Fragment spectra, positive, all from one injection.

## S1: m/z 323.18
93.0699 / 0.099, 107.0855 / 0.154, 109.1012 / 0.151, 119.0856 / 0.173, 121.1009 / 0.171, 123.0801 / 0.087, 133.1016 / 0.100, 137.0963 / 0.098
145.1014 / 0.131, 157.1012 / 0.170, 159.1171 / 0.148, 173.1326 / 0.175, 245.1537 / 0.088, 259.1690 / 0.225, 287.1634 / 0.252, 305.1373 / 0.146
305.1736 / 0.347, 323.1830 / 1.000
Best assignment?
Low-mass fragments fit 173.1326 C13H17+, 159.1171 C12H15+, 157.1012 C12H13+, 145.1014 C11H13+, 137.0963 C9H13O+, 133.1016 C10H13+, 121.1009 C9H13+, 119.0856 C9H11+, 109.1012 C8H13+, 107.0855 C8H11+, 93.0699 C7H9+. Retention 455 s.

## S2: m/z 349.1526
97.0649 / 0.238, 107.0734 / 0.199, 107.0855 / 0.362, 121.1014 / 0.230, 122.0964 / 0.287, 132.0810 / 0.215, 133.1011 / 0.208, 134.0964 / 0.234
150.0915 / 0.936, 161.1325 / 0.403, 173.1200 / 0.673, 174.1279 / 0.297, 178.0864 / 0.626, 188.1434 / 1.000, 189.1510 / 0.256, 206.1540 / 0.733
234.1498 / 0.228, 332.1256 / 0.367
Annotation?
Low-mass fragments fit 174.1279 C12H16N+, 161.1325 C12H17+, 134.0964 C9H12N+, 133.1011 C10H13+, 132.0810 C9H10N+, 122.0964 C8H12N+, 121.1014 C9H13+, 107.0855 C8H11+. Retention 457 s.

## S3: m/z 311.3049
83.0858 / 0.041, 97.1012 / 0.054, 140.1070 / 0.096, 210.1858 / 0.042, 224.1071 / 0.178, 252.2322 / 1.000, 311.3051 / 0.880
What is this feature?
Low-mass fragments fit 97.1012 C7H13+. Retention 457 s.

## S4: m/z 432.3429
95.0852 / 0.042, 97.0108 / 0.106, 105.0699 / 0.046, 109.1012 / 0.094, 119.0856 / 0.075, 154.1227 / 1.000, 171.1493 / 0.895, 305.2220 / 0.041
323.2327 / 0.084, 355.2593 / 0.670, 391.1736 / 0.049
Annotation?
Low-mass fragments fit 119.0856 C9H11+, 109.1012 C8H13+. Retention 459 s.

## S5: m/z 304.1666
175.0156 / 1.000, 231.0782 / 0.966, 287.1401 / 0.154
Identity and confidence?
Not annotated. Retention 464 s.

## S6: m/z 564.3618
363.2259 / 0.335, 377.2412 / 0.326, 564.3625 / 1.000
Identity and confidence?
No confident match or formula. Retention 464 s.

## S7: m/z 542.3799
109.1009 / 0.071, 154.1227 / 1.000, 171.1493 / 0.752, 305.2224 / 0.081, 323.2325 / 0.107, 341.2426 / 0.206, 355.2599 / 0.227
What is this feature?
Low-mass fragments fit 109.1009 C8H13+. Retention 465 s.

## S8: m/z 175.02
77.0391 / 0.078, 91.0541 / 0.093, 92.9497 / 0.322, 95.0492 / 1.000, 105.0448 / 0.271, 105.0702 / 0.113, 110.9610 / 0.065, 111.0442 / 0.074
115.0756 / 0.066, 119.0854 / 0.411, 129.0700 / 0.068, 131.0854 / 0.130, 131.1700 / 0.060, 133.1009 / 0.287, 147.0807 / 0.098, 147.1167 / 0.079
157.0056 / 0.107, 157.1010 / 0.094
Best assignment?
Low-mass fragments fit 77.0391 C6H5+. Retention 465 s.

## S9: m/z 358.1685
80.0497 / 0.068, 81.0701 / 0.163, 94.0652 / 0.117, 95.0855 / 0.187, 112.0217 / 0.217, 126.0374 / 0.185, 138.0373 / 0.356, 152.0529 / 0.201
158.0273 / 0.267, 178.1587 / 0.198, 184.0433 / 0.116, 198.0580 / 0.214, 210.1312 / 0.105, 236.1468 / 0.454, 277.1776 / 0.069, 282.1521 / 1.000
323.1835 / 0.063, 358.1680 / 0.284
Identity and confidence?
Low-mass fragments fit 95.0855 C7H11+, 94.0652 C6H8N+, 81.0701 C6H9+, 80.0497 C5H6N+. Retention 469 s.

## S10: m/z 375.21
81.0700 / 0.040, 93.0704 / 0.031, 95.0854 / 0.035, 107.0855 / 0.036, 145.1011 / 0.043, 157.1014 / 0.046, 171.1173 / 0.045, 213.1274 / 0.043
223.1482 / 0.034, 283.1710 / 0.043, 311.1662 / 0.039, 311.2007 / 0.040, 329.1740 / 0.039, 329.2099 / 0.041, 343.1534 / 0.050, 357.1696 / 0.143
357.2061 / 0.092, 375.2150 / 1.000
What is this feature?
Low-mass fragments fit 171.1173 C13H15+, 157.1014 C12H13+, 145.1011 C11H13+, 107.0855 C8H11+, 95.0854 C7H11+, 93.0704 C7H9+, 81.0700 C6H9+. Retention 471 s.

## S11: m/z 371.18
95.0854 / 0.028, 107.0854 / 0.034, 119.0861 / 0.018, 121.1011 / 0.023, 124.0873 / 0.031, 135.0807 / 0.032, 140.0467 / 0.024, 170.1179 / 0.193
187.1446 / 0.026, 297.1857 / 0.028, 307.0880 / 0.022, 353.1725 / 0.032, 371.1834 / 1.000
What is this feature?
Low-mass fragments fit 170.1179 C9H16NO2+, 135.0807 C9H11O+, 121.1011 C9H13+, 119.0861 C9H11+, 107.0854 C8H11+, 95.0854 C7H11+. Retention 473 s.

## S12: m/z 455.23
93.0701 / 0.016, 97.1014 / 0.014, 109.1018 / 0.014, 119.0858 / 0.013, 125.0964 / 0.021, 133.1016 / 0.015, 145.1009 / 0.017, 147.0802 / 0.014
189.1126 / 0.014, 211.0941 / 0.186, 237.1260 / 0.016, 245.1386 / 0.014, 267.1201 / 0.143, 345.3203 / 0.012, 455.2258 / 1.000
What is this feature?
Low-mass fragments fit 145.1009 C11H13+, 133.1016 C10H13+, 125.0964 C8H13O+, 119.0858 C9H11+, 109.1018 C8H13+, 97.1014 C7H13+, 93.0701 C7H9+. Retention 475 s.

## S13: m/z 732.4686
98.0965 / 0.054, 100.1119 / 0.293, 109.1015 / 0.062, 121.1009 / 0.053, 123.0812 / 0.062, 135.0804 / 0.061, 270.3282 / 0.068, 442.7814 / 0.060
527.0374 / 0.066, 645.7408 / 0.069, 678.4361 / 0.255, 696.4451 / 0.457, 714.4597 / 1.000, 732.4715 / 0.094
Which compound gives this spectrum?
Low-mass fragments fit 123.0812 C8H11O+, 121.1009 C9H13+, 109.1015 C8H13+, 100.1119 C6H14N+, 98.0965 C6H12N+. Retention 480 s.

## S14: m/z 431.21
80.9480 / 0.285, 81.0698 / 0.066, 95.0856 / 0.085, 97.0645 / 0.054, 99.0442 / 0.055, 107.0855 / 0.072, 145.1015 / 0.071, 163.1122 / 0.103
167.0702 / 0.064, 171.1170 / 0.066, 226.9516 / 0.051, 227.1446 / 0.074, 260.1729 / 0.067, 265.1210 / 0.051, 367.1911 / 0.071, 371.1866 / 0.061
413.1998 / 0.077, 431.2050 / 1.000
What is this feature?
Low-mass fragments fit 171.1170 C13H15+, 163.1122 C11H15O+, 145.1015 C11H13+, 107.0855 C8H11+, 99.0442 C5H7O2+, 95.0856 C7H11+, 81.0698 C6H9+. Retention 480 s.

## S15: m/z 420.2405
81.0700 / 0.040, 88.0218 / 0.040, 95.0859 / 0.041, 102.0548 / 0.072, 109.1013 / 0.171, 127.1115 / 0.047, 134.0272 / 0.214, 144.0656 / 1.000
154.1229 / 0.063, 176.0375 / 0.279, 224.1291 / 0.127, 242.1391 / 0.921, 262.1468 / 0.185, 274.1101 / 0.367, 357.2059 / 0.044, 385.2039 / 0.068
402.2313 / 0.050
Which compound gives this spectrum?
Low-mass fragments fit 154.1229 C9H16NO+, 144.0656 C6H10NO3+, 109.1013 C8H13+, 102.0548 C4H8NO2+. Retention 481 s.

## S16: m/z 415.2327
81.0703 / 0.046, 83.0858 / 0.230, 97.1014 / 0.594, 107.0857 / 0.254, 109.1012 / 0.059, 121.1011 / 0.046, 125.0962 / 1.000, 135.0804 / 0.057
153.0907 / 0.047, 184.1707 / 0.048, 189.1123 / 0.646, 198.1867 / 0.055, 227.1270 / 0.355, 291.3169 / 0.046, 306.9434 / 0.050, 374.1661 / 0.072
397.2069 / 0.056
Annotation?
Low-mass fragments fit 109.1012 C8H13+, 107.0857 C8H11+, 97.1014 C7H13+, 83.0858 C6H11+. Retention 484 s.

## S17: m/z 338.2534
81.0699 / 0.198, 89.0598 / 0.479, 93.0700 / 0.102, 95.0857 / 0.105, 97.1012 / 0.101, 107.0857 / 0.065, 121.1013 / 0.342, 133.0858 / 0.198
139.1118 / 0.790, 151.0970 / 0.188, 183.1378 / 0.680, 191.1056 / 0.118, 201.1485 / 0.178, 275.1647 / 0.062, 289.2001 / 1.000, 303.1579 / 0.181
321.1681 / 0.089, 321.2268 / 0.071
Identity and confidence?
Low-mass fragments fit 121.1013 C9H13+, 107.0857 C8H11+, 97.1012 C7H13+, 95.0857 C7H11+, 93.0700 C7H9+, 89.0598 C4H9O2+, 81.0699 C6H9+. Possible markers: 89.0598 (polyethylene glycol unit). Retention 486 s.

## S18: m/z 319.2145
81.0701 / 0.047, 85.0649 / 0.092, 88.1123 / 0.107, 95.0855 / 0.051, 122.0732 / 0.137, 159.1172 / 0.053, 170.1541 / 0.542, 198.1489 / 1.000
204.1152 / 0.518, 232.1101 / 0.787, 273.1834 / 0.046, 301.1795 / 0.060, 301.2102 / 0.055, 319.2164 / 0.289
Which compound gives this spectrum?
Low-mass fragments fit 159.1172 C12H15+, 95.0855 C7H11+, 88.1123 C5H14N+. Retention 487 s.

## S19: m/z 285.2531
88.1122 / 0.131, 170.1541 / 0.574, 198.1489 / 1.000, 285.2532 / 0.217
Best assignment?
Low-mass fragments fit 88.1122 C5H14N+. Retention 490 s.

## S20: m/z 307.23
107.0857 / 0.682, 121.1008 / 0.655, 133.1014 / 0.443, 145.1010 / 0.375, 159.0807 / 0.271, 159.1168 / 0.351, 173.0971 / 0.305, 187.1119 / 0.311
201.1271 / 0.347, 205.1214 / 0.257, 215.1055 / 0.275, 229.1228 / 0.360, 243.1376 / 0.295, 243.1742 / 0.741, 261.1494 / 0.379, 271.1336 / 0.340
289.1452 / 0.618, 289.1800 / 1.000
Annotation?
Low-mass fragments fit 107.0857 C8H11+. Retention 491 s.

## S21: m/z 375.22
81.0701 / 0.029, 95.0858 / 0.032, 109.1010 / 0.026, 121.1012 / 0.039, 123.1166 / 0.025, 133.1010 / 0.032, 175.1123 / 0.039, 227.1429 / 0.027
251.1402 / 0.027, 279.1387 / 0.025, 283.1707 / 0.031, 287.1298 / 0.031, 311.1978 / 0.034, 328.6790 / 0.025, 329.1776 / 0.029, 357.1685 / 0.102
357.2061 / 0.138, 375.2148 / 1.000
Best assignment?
Low-mass fragments fit 133.1010 C10H13+, 123.1166 C9H15+, 121.1012 C9H13+, 109.1010 C8H13+, 95.0858 C7H11+, 81.0701 C6H9+. Retention 499 s.

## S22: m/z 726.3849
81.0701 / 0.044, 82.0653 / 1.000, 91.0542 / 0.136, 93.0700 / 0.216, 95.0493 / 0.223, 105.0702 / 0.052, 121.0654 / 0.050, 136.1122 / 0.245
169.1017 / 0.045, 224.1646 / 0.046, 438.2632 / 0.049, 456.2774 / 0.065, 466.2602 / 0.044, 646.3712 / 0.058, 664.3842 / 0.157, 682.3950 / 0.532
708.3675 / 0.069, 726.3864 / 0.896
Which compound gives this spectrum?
Low-mass fragments fit 136.1122 C9H14N+, 121.0654 C8H9O+, 105.0702 C8H9+, 93.0700 C7H9+, 91.0542 C7H7+, 82.0653 C5H8N+. Retention 499 s.

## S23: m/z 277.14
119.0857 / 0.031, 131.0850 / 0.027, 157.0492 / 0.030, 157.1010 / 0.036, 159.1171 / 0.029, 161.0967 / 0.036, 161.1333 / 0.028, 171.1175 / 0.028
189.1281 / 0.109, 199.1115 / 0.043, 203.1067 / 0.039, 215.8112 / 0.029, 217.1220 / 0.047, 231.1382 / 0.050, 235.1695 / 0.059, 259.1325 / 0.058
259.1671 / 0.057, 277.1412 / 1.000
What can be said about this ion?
Low-mass fragments fit 161.1333 C12H17+, 119.0857 C9H11+. Retention 510 s.

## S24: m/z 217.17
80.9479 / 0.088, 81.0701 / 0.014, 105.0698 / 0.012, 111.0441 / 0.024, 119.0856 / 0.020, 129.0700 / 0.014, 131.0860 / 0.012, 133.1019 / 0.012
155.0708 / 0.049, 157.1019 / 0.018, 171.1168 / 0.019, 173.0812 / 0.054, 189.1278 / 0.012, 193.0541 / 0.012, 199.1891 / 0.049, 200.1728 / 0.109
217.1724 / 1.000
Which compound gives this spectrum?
Low-mass fragments fit 171.1168 C13H15+, 157.1019 C12H13+, 133.1019 C10H13+, 131.0860 C10H11+, 129.0700 C10H9+, 119.0856 C9H11+, 105.0698 C8H9+, 81.0701 C6H9+. Retention 511 s.

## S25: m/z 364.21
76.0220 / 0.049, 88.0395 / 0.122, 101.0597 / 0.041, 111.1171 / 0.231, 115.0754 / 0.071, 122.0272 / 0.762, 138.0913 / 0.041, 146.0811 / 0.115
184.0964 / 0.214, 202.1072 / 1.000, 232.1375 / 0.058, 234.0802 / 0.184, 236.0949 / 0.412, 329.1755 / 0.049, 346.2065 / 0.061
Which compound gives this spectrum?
Low-mass fragments fit 146.0811 C6H12NO3+, 111.1171 C8H15+, 88.0395 C3H6NO2+. Retention 517 s.

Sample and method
Source given for the study: environmental samples
Mass spectrometer: Q Exactive
Setting: coral reef
Material: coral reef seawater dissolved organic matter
Extract: PPL solid phase extraction
Title: Coral Reef DOM - HRAMP
MassIVE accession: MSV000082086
